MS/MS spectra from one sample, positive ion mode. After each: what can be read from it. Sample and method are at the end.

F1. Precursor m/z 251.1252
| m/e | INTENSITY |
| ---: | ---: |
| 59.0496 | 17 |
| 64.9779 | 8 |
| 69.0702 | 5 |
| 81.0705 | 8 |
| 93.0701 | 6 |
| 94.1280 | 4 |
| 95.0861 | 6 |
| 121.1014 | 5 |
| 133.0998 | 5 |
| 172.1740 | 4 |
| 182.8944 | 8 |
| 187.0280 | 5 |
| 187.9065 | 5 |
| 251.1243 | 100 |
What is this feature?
Best ion formula, uncertain: C12H20NaO4+. The call may need more than this one scan. (p = 0.63). Observed at 1137 s.

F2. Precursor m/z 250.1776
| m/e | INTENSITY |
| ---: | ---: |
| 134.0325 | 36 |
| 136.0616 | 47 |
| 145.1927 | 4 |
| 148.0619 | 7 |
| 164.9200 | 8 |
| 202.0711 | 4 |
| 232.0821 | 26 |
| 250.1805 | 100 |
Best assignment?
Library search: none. No confident formula. Fragments with one fitting formula: 148.0619 C6H6N5+, 136.0616 C5H6N5+. Commonly read as 136.0616 (protonated adenine), though other structures fit. Observed at 1138 s.

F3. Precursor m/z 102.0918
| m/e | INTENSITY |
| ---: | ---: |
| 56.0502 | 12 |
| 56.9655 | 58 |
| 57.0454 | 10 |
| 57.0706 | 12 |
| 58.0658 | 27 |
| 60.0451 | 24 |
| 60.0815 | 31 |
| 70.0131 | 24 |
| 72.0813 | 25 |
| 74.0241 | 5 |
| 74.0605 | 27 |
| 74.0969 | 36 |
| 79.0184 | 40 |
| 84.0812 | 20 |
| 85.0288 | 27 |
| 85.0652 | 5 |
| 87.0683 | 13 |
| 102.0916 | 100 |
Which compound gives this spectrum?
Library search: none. No confident formula. Neutral losses: CO to 74.0969, C2H4 to 74.0605, CH2O to 72.0813, C2H2O to 60.0815. Fragments with one fitting formula: 85.0652 C5H9O+, 84.0812 C5H10N+, 74.0969 C4H12N+. Commonly read as 84.0812 (lysine or pipecolate immonium), though other structures fit. Observed at 1139 s.

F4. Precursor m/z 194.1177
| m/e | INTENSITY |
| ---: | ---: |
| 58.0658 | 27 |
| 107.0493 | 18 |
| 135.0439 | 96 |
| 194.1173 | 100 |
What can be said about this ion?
Peaks explained: 135.0439 C8H7O2+, 107.0493 C7H7O+, 58.0658 C3H8N+. Tentatively (4-carboxyphenyl)methyl-trimethylazanium, C[N+](C)(C)Cc1ccc(C(=O)O)cc1 (C11H16NO2, [M]+). (p = 0.58). Observed at 1142 s.
Candidates for C11H16NO2 [M]+, with the chance of each: 0.58 (4-carboxyphenyl)methyl-trimethylazanium, C[N+](C)(C)Cc1ccc(C(=O)O)cc1; 0.06 (3-carboxyphenyl)methyl-trimethylazanium, C[N+](C)(C)Cc1cccc(C(=O)O)c1; 0.36 none of these

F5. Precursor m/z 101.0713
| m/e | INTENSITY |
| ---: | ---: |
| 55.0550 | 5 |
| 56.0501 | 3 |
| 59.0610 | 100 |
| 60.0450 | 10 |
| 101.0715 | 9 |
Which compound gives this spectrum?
Assigned ions: 60.0450 C2H6NO+, 59.0610 C2H7N2+. Likely formula C4H8N2O ([M+H]+, ion C4H9N2O+). Class: Carboxylic acids and derivatives. (p = 0.82). Observed at 1143 s.
Candidates for C4H8N2O [M+H]+, with the chance of each: 0.10 N-(1-aminoethylidene)acetamide, CC(=O)N=C(C)N; 0.05 N-(methyliminomethyl)acetamide, CN=CNC(C)=O; 0.85 none of these

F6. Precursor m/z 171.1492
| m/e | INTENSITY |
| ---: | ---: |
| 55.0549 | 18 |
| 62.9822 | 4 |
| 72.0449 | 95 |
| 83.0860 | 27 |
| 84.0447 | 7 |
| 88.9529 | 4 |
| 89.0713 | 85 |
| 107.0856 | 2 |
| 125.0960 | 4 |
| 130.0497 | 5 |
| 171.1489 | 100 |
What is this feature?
Assigned ions: 89.0713 C3H9N2O+, 84.0447 C4H6NO+, 83.0860 C6H11+, 72.0449 C3H6NO+, 55.0549 C4H7+. Likely formula C9H18N2O ([M+H]+, ion C9H19N2O+). (p = 0.89). Observed at 1144 s.
Candidates for C9H18N2O [M+H]+, with the chance of each: 0.35 3-Cyclohexyl-1,1-dimethylurea, CN(C)C(=O)NC1CCCCC1; 0.65 none of these

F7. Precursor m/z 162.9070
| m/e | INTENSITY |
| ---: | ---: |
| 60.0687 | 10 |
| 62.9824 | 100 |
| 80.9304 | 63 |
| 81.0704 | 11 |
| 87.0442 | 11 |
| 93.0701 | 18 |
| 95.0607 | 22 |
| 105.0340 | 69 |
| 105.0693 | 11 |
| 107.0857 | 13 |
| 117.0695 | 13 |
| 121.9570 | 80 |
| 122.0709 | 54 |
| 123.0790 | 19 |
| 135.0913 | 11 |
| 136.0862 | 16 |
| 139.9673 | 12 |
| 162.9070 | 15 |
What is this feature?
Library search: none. No confident formula. Observed at 1144 s.

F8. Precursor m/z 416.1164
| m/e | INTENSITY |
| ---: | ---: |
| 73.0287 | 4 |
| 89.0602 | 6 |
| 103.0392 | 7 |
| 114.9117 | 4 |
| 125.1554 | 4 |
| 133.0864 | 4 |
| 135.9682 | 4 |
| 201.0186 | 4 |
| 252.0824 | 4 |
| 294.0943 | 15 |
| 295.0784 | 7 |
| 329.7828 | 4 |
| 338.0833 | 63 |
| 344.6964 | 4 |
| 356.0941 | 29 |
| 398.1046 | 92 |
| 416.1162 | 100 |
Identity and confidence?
Assigned ions: 295.0784 C12H16NaO7+, 294.0943 C12H17NNaO6+, 103.0392 C4H7O3+. Likely formula C15H23NO11 ([M+Na]+, ion C15H23NNaO11+). Observed at 1145 s.

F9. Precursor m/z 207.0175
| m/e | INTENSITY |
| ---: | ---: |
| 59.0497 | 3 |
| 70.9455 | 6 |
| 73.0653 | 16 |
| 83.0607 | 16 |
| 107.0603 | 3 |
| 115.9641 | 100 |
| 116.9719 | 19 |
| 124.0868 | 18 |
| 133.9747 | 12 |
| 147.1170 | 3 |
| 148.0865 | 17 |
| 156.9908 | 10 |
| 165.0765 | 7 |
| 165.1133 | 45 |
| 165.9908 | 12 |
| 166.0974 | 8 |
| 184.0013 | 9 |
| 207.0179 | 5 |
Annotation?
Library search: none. No confident formula. Fragments with one fitting formula: 83.0607 C4H7N2+. Observed at 1148 s.

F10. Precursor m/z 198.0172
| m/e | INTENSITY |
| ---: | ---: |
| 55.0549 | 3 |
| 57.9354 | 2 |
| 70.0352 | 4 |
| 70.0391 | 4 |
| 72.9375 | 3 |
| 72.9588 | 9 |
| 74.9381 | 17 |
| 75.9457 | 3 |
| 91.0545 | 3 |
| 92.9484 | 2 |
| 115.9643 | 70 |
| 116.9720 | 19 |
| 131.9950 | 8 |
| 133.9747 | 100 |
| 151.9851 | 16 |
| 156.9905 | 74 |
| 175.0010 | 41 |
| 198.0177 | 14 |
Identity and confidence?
Likely inorganic or metal-containing ion. (p = 0.80). Observed at 1150 s.

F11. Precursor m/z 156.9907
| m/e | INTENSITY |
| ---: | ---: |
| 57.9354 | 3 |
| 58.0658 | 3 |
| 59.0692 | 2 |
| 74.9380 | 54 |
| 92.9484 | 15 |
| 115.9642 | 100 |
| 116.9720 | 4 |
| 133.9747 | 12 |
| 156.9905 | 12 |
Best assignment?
Likely inorganic or metal-containing ion. (p = 0.80). Observed at 1152 s.

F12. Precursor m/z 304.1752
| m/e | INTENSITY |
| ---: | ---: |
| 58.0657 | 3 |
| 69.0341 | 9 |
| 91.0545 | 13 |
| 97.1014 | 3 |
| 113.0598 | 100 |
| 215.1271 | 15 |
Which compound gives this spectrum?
Main product ions: 215.1271 C11H19O4+, 113.0598 C6H9O2+, 91.0545 C7H7+. Likely C=C(C)C(=O)OCCOCCOCCOC(=O)C(=C)C (C14H22O6, [M+NH4]+). Class: Carboxylic acids and derivatives. (p = 0.74). Observed at 1152 s.
Candidates for C14H22O6 [M+NH4]+, with the chance of each: 0.74 C=C(C)C(=O)OCCOCCOCCOC(=O)C(=C)C; 0.26 none of these

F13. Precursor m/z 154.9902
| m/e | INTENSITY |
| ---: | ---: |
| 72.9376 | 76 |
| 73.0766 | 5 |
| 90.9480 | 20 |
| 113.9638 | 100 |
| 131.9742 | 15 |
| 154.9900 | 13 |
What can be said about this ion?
Likely inorganic or metal-containing ion. (p = 0.80). Observed at 1152 s.

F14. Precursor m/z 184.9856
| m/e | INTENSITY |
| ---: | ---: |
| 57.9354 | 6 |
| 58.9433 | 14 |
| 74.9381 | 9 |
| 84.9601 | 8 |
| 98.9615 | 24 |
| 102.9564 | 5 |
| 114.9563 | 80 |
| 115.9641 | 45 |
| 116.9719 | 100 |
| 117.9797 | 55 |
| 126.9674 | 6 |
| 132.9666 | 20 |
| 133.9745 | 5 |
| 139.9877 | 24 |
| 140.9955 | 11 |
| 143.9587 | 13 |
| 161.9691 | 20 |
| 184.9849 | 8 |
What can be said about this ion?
Likely inorganic or metal-containing ion. (p = 0.80). Observed at 1154 s.

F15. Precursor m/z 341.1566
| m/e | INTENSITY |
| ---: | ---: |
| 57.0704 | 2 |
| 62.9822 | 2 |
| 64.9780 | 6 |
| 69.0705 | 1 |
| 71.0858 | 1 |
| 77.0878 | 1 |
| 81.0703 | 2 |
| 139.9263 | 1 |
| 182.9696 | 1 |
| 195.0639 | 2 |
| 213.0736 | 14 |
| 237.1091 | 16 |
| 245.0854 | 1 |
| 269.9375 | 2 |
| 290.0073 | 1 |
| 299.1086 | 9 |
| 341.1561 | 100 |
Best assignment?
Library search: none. No confident formula. Fragments with one fitting formula: 81.0703 C6H9+, 71.0858 C5H11+. Observed at 1155 s.

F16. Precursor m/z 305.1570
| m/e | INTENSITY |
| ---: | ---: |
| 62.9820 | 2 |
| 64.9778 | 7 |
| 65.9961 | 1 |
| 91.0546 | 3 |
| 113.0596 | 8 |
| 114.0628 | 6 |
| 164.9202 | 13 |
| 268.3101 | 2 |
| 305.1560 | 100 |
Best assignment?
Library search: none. No confident formula. Fragments with one fitting formula: 113.0596 C6H9O2+, 91.0546 C7H7+. Commonly read as 91.0546 (benzyl or tropylium), though other structures fit. Observed at 1156 s.

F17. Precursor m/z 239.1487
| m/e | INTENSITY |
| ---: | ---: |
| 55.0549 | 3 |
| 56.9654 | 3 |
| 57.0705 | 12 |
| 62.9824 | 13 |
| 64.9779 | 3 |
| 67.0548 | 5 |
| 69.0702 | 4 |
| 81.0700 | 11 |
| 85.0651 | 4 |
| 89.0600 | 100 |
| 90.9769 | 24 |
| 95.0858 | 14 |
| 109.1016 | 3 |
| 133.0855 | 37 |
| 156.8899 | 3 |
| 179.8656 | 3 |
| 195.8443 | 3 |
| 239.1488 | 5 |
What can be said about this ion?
Fragment formulas: 133.0855 C6H13O3+, 95.0858 C7H11+, 89.0600 C4H9O2+, 57.0705 C4H9+. Likely pentaethylene glycol, OCCOCCOCCOCCOCCO or a close isomer (C10H22O6, [M+H]+). Class: Organooxygen compounds. (p = 0.81). Observed at 1156 s.
Candidates for C10H22O6 [M+H]+, with the chance of each: 0.43 pentaethylene glycol, OCCOCCOCCOCCOCCO; 0.57 none of these

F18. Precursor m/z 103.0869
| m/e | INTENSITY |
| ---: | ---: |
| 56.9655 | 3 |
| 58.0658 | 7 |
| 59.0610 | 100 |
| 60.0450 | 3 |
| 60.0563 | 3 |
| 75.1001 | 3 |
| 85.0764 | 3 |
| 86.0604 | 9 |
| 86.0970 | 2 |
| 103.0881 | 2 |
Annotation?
Peaks explained: 86.0604 C4H8NO+, 59.0610 C2H7N2+. Likely formula C4H10N2O ([M+H]+, ion C4H11N2O+). (p = 0.89). Observed at 1161 s.

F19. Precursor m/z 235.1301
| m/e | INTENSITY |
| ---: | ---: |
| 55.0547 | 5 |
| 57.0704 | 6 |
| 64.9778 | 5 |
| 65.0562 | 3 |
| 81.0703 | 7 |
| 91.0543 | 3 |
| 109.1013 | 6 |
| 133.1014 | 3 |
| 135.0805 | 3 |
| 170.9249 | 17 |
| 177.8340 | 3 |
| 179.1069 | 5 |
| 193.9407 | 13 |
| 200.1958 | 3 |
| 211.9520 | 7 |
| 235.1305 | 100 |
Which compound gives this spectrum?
Best ion formula, uncertain: C12H20NaO3+. The call may need more than this one scan. Observed at 1162 s.

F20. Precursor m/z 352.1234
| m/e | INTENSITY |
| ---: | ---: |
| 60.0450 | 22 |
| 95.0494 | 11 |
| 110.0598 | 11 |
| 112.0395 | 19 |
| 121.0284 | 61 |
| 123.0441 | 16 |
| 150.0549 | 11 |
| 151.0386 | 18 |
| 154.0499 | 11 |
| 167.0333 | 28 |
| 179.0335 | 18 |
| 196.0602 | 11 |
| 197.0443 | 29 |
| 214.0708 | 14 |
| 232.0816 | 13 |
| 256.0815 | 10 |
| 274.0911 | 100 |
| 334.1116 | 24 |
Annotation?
Peaks explained: 167.0333 C8H7O4+, 121.0284 C7H5O2+, 112.0395 C5H6NO2+, 60.0450 C2H6NO+. Likely formula C13H21NO10 ([M+H]+, ion C13H22NO10+). Class: Organooxygen compounds. (p = 0.96). Observed at 1165 s.
Candidates for C13H21NO10 [M+H]+, with the chance of each: 0.28 N-Acetyl-9-O-acetylneuraminic acid, CC(=O)NC1C(O)CC(O)(C(=O)O)OC1C(O)C(O)COC(C)=O; 0.12 CC(=O)NC1C(OC(C)=O)CC(O)(C(=O)O)OC1C(O)C(O)CO; 0.07 7-O-Acetyl-N-acetylneuraminic acid, CC(=O)NC1C(O)CC(O)(C(=O)O)OC1C(OC(C)=O)C(O)CO; 0.04 CC(=O)NC1C(O)CC(OC(C)=O)(C(=O)O)OC1C(O)C(O)CO; 0.03 CC(=O)N(C(C)=O)C1C(O)CC(O)(C(=O)O)OC1C(O)C(O)CO; 0.46 none of these

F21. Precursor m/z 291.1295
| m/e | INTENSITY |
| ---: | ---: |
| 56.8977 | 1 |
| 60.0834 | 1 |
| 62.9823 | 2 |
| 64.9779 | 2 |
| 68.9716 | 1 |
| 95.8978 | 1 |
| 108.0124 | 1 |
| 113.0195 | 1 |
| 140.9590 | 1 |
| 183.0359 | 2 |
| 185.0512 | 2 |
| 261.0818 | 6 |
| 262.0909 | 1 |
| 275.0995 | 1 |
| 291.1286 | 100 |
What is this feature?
Fragments: 185.0512 C12H10P+, 183.0359 C12H8P+. Likely Ethyltriphenylphosphonium, CC[P+](c1ccccc1)(c1ccccc1)c1ccccc1 (C20H20P, [M]+). Observed at 1169 s.

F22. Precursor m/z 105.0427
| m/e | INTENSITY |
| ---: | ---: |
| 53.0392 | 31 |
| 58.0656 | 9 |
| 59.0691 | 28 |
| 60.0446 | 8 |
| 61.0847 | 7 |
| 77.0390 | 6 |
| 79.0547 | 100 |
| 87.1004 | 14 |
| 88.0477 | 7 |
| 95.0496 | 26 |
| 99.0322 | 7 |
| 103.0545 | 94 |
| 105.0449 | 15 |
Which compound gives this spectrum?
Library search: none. No confident formula. Fragments with one fitting formula: 60.0446 C2H6NO+. Observed at 1170 s.

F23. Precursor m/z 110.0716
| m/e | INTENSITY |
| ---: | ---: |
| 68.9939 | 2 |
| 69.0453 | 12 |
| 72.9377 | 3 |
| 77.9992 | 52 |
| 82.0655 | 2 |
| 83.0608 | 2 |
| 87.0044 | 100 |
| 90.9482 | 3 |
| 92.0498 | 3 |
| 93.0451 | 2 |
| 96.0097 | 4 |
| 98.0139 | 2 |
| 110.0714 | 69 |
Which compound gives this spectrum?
Likely formula C5H7N3 ([M+H]+, ion C5H8N3+). Much of the strong signal is not assigned to this ion. Observed at 1172 s.

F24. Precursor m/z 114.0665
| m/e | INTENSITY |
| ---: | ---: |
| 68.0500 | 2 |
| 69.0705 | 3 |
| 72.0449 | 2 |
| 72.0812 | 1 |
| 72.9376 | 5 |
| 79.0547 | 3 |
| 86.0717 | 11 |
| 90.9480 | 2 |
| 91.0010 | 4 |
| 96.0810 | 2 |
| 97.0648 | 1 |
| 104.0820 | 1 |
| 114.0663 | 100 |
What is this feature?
Peaks explained: 86.0717 C3H8N3+, 72.0449 C3H6NO+. Tentatively Creatinine, CN1CC(=O)NC1=N or a related isomer (C4H7N3O, [M+H]+). Observed at 1172 s.

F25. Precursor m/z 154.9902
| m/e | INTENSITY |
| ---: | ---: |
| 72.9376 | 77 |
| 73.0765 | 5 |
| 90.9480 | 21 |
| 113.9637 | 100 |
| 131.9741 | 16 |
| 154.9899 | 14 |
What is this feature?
Likely inorganic or metal-containing ion. (p = 0.80). Observed at 1174 s.

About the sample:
Instrument: Q Exactive Plus
Run type: blank
Project: acute stage Chagas disease carnitine treatment, large intestine (negative mode)
